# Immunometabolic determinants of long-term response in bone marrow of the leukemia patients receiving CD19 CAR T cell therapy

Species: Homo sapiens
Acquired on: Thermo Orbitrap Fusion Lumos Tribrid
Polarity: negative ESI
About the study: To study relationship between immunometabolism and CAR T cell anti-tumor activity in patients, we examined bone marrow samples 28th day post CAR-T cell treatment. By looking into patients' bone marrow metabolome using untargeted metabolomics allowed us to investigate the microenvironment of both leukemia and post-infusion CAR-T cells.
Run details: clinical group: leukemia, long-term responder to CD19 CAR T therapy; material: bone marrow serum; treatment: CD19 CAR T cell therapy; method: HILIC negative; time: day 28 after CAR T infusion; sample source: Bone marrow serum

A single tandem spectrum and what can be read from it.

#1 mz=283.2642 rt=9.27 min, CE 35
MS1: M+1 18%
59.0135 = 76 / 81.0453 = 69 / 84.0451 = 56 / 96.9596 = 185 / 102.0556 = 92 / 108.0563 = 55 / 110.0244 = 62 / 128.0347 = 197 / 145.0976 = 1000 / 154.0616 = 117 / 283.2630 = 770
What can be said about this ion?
Ion C18H35O2-, likely [M-H]- of C18H36O2; structure open. Some main peaks are unassigned, so the spectrum may be mixed.
